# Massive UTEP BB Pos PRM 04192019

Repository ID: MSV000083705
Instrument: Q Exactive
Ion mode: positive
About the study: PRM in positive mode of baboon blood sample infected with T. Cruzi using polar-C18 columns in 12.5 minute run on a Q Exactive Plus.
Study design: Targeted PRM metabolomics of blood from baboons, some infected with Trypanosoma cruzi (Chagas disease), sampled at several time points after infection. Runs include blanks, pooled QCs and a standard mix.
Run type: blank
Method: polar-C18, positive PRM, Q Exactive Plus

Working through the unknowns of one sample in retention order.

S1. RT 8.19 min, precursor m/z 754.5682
strong (>30%): 184.0732 [C5H15NO4P+]
medium (5-30%): 570.5215 146.9816 86.0968 [C5H12N+]
weak (<5%): 694.5147 [C40H73NO6P+ (loss of C3H8O)] 571.4659 185.0768 124.9998 [C2H6O4P+] 71.0861 57.0706 [C4H9+]
Best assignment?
Best ion formula, uncertain: C43H81NO7P+.

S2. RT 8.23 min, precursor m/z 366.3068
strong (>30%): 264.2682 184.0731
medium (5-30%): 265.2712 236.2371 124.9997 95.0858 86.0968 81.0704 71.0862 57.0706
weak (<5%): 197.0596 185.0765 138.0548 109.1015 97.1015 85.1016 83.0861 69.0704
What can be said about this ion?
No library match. No confident formula. Low-mass fragments fit 95.0858 C7H11+, 86.0968 C5H12N+, 81.0704 C6H9+, 71.0862 C5H11+, 57.0706 C4H9+.

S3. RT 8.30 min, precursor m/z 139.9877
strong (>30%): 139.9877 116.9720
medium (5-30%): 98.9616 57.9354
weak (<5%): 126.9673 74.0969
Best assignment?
Probably not a sample metabolite as such: nickel adduct ion, NiC4H6N2+.

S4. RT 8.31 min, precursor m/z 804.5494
strong (>30%): 621.4846 146.9815 [C2H5NaO4P+] 86.0968 [C5H12N+]
medium (5-30%): 804.5510 [C44H80NNaO8P+ (precursor)] 746.4771 745.4764 [C41H71NaO8P+ (loss of C3H9N)] 622.4847 313.2730 [C19H37O3+] 184.0731 95.0858 [C7H11+] 91.0546 [C7H7+] 81.0703 [C6H9+] 71.0861 [C5H11+] 71.0735 67.0548 [C5H7+] 57.0706 [C4H9+]
weak (<5%): 109.1013 [C8H13+] 85.1016 [C6H13+]
Which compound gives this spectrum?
A weak lead: PC 36:4, C44H80NO8P, [M+Na]+.

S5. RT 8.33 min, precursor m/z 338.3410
strong (>30%): 338.3412 [C22H44NO+ (precursor)] 321.3147 [C22H41O+ (loss of NH3)] 97.1015 [C7H13+] 83.0859 [C6H11+] 69.0704 [C5H9+] 57.0706 [C4H9+]
medium (5-30%): 303.3042 [C22H39+ (loss of H2O + NH3)] 149.1323 [C11H17+] 135.1167 [C10H15+] 121.1012 [C9H13+] 114.0915 [C6H12NO+] 111.1170 [C8H15+] 109.1013 [C8H13+] 100.0759 [C5H10NO+] 95.0858 [C7H11+] 85.1016 [C6H13+] 81.0703 [C6H9+] 71.0861 [C5H11+]
Best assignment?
Likely formula C22H43NO ([M+H]+, ion C22H44NO+). Likely class: Fatty Acyls.

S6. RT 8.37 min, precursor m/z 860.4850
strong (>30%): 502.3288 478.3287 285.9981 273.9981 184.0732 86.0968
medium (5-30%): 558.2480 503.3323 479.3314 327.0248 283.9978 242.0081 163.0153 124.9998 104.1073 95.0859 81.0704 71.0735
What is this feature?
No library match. No confident formula. Low-mass fragments fit 104.1073 C5H14NO+, 95.0859 C7H11+, 86.0968 C5H12N+, 81.0704 C6H9+.

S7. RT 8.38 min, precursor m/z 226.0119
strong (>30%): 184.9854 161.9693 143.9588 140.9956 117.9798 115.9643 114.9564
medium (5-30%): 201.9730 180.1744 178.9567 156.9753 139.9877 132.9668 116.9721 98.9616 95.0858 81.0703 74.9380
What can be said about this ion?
Reads as inorganic or metal-containing ion.

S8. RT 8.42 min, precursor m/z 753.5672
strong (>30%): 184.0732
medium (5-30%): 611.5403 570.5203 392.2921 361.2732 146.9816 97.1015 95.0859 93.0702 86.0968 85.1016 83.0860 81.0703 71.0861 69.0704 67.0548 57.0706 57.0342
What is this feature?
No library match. No confident formula. Low-mass fragments fit 97.1015 C7H13+, 95.0859 C7H11+, 93.0702 C7H9+, 86.0968 C5H12N+, 85.1016 C6H13+, 83.0860 C6H11+, 81.0703 C6H9+, 71.0861 C5H11+, 69.0704 C5H9+, 67.0548 C5H7+, 57.0706 C4H9+, 57.0342 C3H5O+.

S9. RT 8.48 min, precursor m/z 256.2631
strong (>30%): 256.2632 [C16H34NO+ (precursor)]
medium (5-30%): 195.1378 57.0706 [C4H9+]
weak (<5%): 214.2163 [C13H28NO+ (loss of C3H6)] 135.1167 [C10H15+] 109.1014 [C8H13+] 102.0917 [C5H12NO+] 97.1016 [C7H13+] 95.0859 [C7H11+] 89.0600 88.0761 [C4H10NO+] 85.1015 [C6H13+] 83.0860 [C6H11+] 81.0704 [C6H9+] 71.0861 [C5H11+] 69.0705 [C5H9+] 67.0548 [C5H7+] 60.0452 [C2H6NO+]
Which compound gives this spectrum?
Ion formula C16H34NO+; adduct and structure open.

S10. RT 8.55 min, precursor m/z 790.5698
strong (>30%): 184.0731
medium (5-30%): 146.9816 [C2H5NaO4P+] 124.9998 86.0968 [C5H12N+]
weak (<5%): 731.4966 502.3284 478.3288 185.0767 71.0861 57.0706
Best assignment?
Best ion formula, uncertain: C44H82NNaO7P+. Likely class: Glycerophospholipids.

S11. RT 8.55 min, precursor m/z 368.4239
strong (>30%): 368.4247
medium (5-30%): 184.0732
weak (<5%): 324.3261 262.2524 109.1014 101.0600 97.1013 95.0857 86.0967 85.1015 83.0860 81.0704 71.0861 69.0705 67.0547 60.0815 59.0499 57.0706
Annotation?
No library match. No confident formula. Low-mass fragments fit 109.1014 C8H13+, 97.1013 C7H13+, 95.0857 C7H11+, 86.0967 C5H12N+, 85.1015 C6H13+, 83.0860 C6H11+, 81.0704 C6H9+, 71.0861 C5H11+, 69.0705 C5H9+, 67.0547 C5H7+, 60.0815 C3H10N+, 59.0499 C3H7O+, 57.0706 C4H9+.

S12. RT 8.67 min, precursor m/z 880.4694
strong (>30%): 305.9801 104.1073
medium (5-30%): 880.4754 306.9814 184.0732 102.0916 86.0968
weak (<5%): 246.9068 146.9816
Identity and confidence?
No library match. No confident formula. Low-mass fragments fit 104.1073 C5H14NO+, 86.0968 C5H12N+.

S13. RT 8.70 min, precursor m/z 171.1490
strong (>30%): 171.1489 [C9H19N2O+ (precursor)] 89.0713 [C3H9N2O+ (loss of C6H10)] 72.0449 [C3H6NO+ (loss of C6H13N)]
medium (5-30%): 93.0576 [C6H7N+•] 92.0498 [C6H6N+ (loss of C3H13NO)] 83.0860 [C6H11+ (loss of C3H8N2O)]
weak (<5%): 55.0549
Which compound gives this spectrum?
[M+H]+ of C9H18N2O; best candidate, uncertain: 3-Cyclohexyl-1,1-dimethylurea, CN(C)C(=O)NC1CCCCC1.
Candidates for C9H18N2O [M+H]+, with the chance of each: 3-Cyclohexyl-1,1-dimethylurea, CN(C)C(=O)NC1CCCCC1 (0.54); something else (0.46)

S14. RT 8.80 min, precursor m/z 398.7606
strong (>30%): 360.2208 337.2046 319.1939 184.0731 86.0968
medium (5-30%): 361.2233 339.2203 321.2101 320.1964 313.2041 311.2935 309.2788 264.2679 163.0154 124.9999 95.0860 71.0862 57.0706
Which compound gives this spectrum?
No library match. No confident formula. Low-mass fragments fit 95.0860 C7H11+, 86.0968 C5H12N+, 71.0862 C5H11+, 57.0706 C4H9+.

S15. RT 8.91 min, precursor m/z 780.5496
strong (>30%): 146.9816 [C2H5NaO4P+] 86.0968 [C5H12N+]
medium (5-30%): 780.5506 [C42H80NNaO8P+ (precursor)] 721.4768 [C39H71NaO8P+ (loss of C3H9N)] 598.4860 597.4844 575.5029 184.0732 95.0859 [C7H11+] 81.0704 [C6H9+] 67.0548 [C5H7+] 57.0706 [C4H9+]
weak (<5%): 722.4768 109.1014 [C8H13+] 85.1016 83.0860 71.0861 [C5H11+] 71.0735
What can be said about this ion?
Likely formula C42H80NO8P ([M+Na]+, ion C42H80NNaO8P+). Likely class: Glycerophospholipids.

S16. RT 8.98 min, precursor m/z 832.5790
strong (>30%): 649.5145 146.9815 [C2H5NaO4P+] 86.0968 [C5H12N+]
medium (5-30%): 832.5804 [C46H84NNaO8P+ (precursor)] 774.5105 773.5070 [C43H75NaO8P+ (loss of C3H9N)] 650.5181 341.3044 [C21H41O3+] 184.0730 95.0858 [C7H11+] 91.0545 [C7H7+] 81.0703 [C6H9+] 71.0860 [C5H11+] 71.0735
weak (<5%): 627.5335 119.0856 85.1016 [C6H13+] 67.0548 [C5H7+]
Best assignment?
Likely formula C46H84NO8P ([M+Na]+, ion C46H84NNaO8P+). Likely class: Glycerophospholipids.

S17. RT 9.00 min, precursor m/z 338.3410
strong (>30%): 338.3411 [C22H44NO+ (precursor)] 321.3145 [C22H41O+ (loss of NH3)] 97.1014 [C7H13+] 95.0858 [C7H11+] 83.0859 [C6H11+] 69.0704 [C5H9+] 57.0706 [C4H9+]
medium (5-30%): 303.3040 [C22H39+ (loss of H2O + NH3)] 149.1323 [C11H17+] 135.1167 [C10H15+] 121.1012 [C9H13+] 114.0914 [C6H12NO+] 111.1170 [C8H15+] 109.1013 [C8H13+] 100.0759 [C5H10NO+] 81.0703 [C6H9+] 71.0860 [C5H11+] 55.0549 [C4H7+]
Identity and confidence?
Likely formula C22H43NO ([M+H]+, ion C22H44NO+). Likely class: Fatty Acyls.

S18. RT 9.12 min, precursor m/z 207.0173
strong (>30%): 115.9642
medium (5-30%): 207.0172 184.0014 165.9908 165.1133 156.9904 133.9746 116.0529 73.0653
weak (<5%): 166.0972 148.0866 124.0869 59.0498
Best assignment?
Reads as inorganic or metal-containing ion. A better scan would help confirm this.

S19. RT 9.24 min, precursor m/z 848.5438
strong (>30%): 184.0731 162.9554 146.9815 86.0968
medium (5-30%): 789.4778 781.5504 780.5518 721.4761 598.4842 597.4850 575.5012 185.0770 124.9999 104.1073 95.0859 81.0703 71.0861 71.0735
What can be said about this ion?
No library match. No confident formula. Low-mass fragments fit 104.1073 C5H14NO+, 95.0859 C7H11+, 86.0968 C5H12N+, 81.0703 C6H9+, 71.0861 C5H11+.

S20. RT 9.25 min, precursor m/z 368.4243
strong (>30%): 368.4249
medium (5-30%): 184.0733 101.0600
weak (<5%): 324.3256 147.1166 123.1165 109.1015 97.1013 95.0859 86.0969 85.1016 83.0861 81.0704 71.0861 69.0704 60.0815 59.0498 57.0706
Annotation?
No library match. No confident formula. Low-mass fragments fit 147.1166 C11H15+, 123.1165 C9H15+, 109.1015 C8H13+, 97.1013 C7H13+, 95.0859 C7H11+, 86.0969 C5H12N+, 85.1016 C6H13+, 83.0861 C6H11+, 81.0704 C6H9+, 71.0861 C5H11+, 69.0704 C5H9+, 60.0815 C3H10N+, 59.0498 C3H7O+, 57.0706 C4H9+.

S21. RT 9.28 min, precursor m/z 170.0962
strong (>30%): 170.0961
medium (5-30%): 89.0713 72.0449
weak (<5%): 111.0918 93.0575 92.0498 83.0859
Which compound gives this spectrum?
Ion formula C12H12N+; adduct and structure open.

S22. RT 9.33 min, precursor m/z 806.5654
strong (>30%): 146.9815 [C2H5NaO4P+] 86.0968 [C5H12N+]
medium (5-30%): 806.5660 [C44H82NNaO8P+ (precursor)] 747.4922 [C41H73NaO8P+ (loss of C3H9N)] 624.4986 623.5000 601.5182 184.0731 95.0858 [C7H11+] 81.0703 [C6H9+] 67.0548 [C5H7+]
weak (<5%): 109.1013 [C8H13+] 93.0702 [C7H9+] 83.0859 71.0860 71.0735 69.0704 57.0706 [C4H9+]
Which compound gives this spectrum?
Likely formula C44H82NO8P ([M+Na]+, ion C44H82NNaO8P+). Likely class: Glycerophospholipids.

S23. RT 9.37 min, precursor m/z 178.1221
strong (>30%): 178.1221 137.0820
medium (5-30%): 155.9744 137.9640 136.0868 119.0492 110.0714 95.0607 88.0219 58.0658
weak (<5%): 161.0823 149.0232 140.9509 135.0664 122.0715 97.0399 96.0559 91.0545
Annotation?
Ion formula C11H16NO+; adduct and structure open. A better scan would help confirm this.

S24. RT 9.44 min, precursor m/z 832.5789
strong (>30%): 649.5137 146.9815 [C2H5NaO4P+] 86.0968 [C5H12N+]
medium (5-30%): 832.5811 [C46H84NNaO8P+ (precursor)] 773.5068 [C43H75NaO8P+ (loss of C3H9N)] 650.5104 341.3045 [C21H41O3+] 184.0731 95.0858 [C7H11+] 91.0545 [C7H7+] 81.0703 [C6H9+] 71.0861 [C5H11+] 71.0735
weak (<5%): 774.5029 [C42H74NNaO8P+ (loss of C4H10)] 648.5862 93.0702 85.1016 67.0548 [C5H7+]
Which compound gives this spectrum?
Likely formula C46H84NO8P ([M+Na]+, ion C46H84NNaO8P+). Likely class: Glycerophospholipids.

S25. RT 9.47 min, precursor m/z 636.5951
strong (>30%): 309.2781 [C20H37O2+] 283.2626 [C18H35O2+]
medium (5-30%): 636.5915 [C40H78NO4+ (precursor)] 311.2932 [C20H39O2+] 310.2809 284.2657 281.2469 [C18H33O2+] 83.0860 [C6H11+] 69.0704 [C5H9+]
weak (<5%): 184.0731 97.1014 95.0859 [C7H11+] 81.0703 [C6H9+] 71.0861 [C5H11+] 67.0547 57.0705
What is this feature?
Likely formula C40H78NO4 ([M]+, ion C40H78NO4+). Likely class: Fatty Acyls.
Candidates for C40H78NO4 [M]+, with the chance of each: CCCCCCCCC=CCCCCCCCC(=O)OCC[N+](C)(C)CCOC(=O)CCCCCCCCCCCCCCC (in silico) (0.21); something else (0.79)
